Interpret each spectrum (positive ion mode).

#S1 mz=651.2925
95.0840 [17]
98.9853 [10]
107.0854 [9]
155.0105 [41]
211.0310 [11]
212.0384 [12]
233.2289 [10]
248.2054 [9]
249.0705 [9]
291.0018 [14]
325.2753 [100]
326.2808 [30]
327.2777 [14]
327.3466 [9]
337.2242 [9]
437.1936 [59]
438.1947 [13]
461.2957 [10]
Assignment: Fragments with one fitting formula: 107.0854 C8H11+. Retention time: 6.2 min.

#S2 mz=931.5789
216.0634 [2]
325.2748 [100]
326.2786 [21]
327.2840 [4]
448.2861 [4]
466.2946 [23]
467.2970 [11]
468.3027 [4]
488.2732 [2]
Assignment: Tentative composition C44H89N2O14P2+. Likely class: Glycerophospholipids. Retention time: 6.5 min.

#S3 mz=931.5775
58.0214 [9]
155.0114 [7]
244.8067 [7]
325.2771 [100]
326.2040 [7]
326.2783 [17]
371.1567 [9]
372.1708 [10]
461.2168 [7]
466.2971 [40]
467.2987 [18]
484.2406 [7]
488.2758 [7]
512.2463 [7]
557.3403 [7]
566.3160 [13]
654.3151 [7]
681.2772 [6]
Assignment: Tentative composition C44H89N2O14P2+. A better scan would help confirm this. Retention time: 6.5 min.
Fragment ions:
  155.0114 C3H8O5P+

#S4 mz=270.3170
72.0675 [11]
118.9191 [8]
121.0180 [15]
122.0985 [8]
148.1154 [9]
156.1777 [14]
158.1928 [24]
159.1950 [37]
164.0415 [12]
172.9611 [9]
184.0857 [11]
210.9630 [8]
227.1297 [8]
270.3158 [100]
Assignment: Tentative composition C18H40N+. A better scan would help confirm this. Some main peaks are unassigned, so the spectrum may be mixed. Retention time: 6.5 min.

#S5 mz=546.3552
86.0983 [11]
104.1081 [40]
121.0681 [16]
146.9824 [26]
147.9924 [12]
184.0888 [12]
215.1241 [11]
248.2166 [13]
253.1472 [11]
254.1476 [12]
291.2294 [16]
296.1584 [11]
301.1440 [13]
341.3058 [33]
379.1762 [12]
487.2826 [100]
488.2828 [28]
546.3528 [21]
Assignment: Tentatively the lipid LPC 18:0 (C26H54NO7P, [M+Na]+). Retention time: 7.4 min.
Fragment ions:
  546.3528 C26H54NNaO7P+ (precursor)
  487.2826 C23H45NaO7P+
  341.3058 C21H41O3+
  291.2294 C17H32NaO2+
  215.1241 C9H20NaO4+
  146.9824 C2H5NaO4P+
  104.1081 C5H14NO+

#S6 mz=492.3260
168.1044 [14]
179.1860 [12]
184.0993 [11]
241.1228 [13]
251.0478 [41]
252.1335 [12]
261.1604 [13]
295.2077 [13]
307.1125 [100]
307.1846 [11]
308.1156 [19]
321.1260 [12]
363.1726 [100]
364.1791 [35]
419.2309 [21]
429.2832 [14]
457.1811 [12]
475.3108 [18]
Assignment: Tentative composition C30H42N3O3+. A better scan would help confirm this. Retention time: 8.2 min.

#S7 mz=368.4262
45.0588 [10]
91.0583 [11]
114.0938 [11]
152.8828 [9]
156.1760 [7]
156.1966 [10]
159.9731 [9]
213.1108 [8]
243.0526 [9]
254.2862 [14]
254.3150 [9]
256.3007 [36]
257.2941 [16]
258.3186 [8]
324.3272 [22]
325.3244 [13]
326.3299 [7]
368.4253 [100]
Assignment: Likely formula C25H54N ([M]+, ion C25H54N+). Retention time: 8.3 min.

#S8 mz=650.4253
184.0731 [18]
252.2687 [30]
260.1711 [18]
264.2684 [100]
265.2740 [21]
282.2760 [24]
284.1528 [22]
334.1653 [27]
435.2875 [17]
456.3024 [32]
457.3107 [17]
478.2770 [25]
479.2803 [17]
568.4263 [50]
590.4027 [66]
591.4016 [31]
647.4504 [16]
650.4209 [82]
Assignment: Losses from the precursor: C2H4O2 to 590.4027. Retention time: 9.3 min.

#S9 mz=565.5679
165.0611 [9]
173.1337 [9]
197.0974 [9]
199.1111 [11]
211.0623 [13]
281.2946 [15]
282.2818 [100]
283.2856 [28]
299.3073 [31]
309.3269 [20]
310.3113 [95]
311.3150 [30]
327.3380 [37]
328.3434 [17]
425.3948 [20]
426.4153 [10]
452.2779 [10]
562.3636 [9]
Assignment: Tentative composition C36H73N2O2+. Retention time: 10.2 min.
Fragment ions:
  327.3380 C20H43N2O+
  310.3113 C20H40NO+
  309.3269 C20H41N2+
  299.3073 C18H39N2O+
  281.2946 C18H37N2+
  173.1337 C13H17+
Chance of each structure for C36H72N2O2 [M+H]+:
  N-[2-(hexadecanoylamino)ethyl]octadecanamide, CCCCCCCCCCCCCCCCCC(=O)NCCNC(=O)CCCCCCCCCCCCCCC (0.29)
  N-[4-(hexadecanoylamino)butyl]hexadecanamide, CCCCCCCCCCCCCCCC(=O)NCCCCNC(=O)CCCCCCCCCCCCCCC (0.11)
  not listed (0.60)

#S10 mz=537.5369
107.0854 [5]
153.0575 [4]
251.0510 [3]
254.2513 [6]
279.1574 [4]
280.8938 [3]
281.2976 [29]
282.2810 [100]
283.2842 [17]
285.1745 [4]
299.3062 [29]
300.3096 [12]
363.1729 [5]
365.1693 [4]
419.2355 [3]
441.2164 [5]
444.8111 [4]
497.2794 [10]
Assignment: Tentatively N-[2-(hexadecanoylamino)ethyl]hexadecanamide, CCCCCCCCCCCCCCCC(=O)NCCNC(=O)CCCCCCCCCCCCCCC or a related isomer (C34H68N2O2, [M+H]+). A better scan would help confirm this. Retention time: 10.4 min.
Fragment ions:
  299.3062 C18H39N2O+
  282.2810 C18H36NO+
  281.2976 C18H37N2+
  107.0854 C8H11+
Chance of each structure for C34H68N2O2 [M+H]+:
  N-[2-(hexadecanoylamino)ethyl]hexadecanamide, CCCCCCCCCCCCCCCC(=O)NCCNC(=O)CCCCCCCCCCCCCCC (0.56)
  2-hexyl-N-[2-(2-hexyldecanoylamino)ethyl]decanamide, CCCCCCCCC(CCCCCC)C(=O)NCCNC(=O)C(CCCCCC)CCCCCCCC (0.03)
  not listed (0.41)

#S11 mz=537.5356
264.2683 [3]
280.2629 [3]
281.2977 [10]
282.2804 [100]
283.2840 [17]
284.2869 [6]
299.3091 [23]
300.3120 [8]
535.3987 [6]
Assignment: Likely formula C34H68N2O2 ([M+H]+, ion C34H69N2O2+). A better scan would help confirm this. Retention time: 10.7 min.
Fragment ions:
  282.2804 C18H36NO+
Chance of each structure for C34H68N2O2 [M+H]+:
  N-[2-(hexadecanoylamino)ethyl]hexadecanamide, CCCCCCCCCCCCCCCC(=O)NCCNC(=O)CCCCCCCCCCCCCCC (0.27)
  2-hexyl-N-[2-(2-hexyldecanoylamino)ethyl]decanamide, CCCCCCCCC(CCCCCC)C(=O)NCCNC(=O)C(CCCCCC)CCCCCCCC (0.03)
  not listed (0.70)

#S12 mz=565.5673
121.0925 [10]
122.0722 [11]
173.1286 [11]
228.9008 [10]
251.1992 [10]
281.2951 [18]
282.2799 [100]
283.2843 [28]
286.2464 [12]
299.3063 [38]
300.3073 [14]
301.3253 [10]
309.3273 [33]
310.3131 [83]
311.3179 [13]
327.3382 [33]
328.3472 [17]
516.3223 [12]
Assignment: Tentative composition C36H73N2O2+. Retention time: 10.8 min.
Fragment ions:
  327.3382 C20H43N2O+
  310.3131 C20H40NO+
  309.3273 C20H41N2+
  299.3063 C18H39N2O+
  282.2799 C18H36NO+
  281.2951 C18H37N2+
  251.1992 C16H27O2+
  173.1286 C8H17N2O2+
Chance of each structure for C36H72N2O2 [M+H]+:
  N-[2-(hexadecanoylamino)ethyl]octadecanamide, CCCCCCCCCCCCCCCCCC(=O)NCCNC(=O)CCCCCCCCCCCCCCC (0.29)
  N-[4-(hexadecanoylamino)butyl]hexadecanamide, CCCCCCCCCCCCCCCC(=O)NCCCCNC(=O)CCCCCCCCCCCCCCC (0.11)
  not listed (0.60)

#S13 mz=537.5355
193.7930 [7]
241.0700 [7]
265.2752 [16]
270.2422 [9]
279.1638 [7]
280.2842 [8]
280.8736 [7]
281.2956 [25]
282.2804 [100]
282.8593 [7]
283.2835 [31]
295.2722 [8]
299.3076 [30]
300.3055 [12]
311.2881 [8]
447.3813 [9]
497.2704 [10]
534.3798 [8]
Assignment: Tentative composition C34H69N2O2+. Retention time: 11.0 min.
Fragment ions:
  299.3076 C18H39N2O+
  295.2722 C18H35N2O+
  282.2804 C18H36NO+
  281.2956 C18H37N2+
  270.2422 C16H32NO2+
Chance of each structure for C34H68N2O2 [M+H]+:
  N-[2-(hexadecanoylamino)ethyl]hexadecanamide, CCCCCCCCCCCCCCCC(=O)NCCNC(=O)CCCCCCCCCCCCCCC (0.20)
  2-hexyl-N-[2-(2-hexyldecanoylamino)ethyl]decanamide, CCCCCCCCC(CCCCCC)C(=O)NCCNC(=O)C(CCCCCC)CCCCCCCC (0.03)
  not listed (0.77)

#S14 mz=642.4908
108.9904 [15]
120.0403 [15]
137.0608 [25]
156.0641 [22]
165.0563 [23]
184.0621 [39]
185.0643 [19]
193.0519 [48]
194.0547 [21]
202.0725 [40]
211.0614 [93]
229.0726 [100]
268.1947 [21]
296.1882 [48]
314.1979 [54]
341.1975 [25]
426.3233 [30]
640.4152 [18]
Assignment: Unassigned. Retention time: 11.0 min.

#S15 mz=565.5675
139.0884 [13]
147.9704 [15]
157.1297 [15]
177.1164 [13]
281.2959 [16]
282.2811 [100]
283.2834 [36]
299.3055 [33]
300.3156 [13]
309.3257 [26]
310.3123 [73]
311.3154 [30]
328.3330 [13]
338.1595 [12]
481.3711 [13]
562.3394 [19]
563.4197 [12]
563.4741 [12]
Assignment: Tentative composition C36H73N2O2+. Retention time: 11.1 min.

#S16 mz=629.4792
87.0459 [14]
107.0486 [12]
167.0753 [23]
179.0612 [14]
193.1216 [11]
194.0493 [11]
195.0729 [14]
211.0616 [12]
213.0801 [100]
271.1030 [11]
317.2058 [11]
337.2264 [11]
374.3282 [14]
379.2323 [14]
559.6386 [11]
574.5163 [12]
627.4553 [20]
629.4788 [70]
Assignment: Tentative composition C37H66NaO6+. A better scan would help confirm this. Some main peaks are unassigned, so the spectrum may be mixed. Retention time: 11.2 min.

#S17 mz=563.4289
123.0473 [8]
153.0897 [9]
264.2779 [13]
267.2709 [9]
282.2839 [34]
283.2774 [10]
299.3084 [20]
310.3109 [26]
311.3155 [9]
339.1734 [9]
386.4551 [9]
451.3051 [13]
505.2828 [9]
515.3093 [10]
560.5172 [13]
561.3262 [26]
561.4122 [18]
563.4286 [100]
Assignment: Tentative composition C29H59N2O8+. A better scan would help confirm this. Retention time: 11.4 min.

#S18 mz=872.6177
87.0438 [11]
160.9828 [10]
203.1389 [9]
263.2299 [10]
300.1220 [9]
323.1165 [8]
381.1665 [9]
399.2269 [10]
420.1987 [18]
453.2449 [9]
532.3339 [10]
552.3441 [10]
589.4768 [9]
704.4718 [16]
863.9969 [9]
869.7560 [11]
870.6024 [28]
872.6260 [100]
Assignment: Fragments with one fitting formula: 87.0438 C4H7O2+. Retention time: 11.9 min.

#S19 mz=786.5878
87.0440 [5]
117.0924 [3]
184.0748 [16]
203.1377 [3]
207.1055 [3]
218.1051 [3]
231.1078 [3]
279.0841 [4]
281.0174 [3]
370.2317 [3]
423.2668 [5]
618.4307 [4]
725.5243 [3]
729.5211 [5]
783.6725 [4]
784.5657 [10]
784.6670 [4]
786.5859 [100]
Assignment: Fragments with one fitting formula: 87.0440 C4H7O2+. Retention time: 12.3 min.

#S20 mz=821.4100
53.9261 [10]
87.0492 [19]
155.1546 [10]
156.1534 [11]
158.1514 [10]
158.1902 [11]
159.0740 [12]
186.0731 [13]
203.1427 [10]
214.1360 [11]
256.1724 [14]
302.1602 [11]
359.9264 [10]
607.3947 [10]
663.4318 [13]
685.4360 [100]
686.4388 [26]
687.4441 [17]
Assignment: Fragments with one fitting formula: 158.1902 C10H24N+, 155.1546 C9H19N2+. Retention time: 12.9 min.

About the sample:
Organism listed for the study: Homo sapiens
Acquired on: maXis
Preparation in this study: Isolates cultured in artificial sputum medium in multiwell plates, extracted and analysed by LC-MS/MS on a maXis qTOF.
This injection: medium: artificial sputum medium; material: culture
Study: CF Strains ASM Media
MassIVE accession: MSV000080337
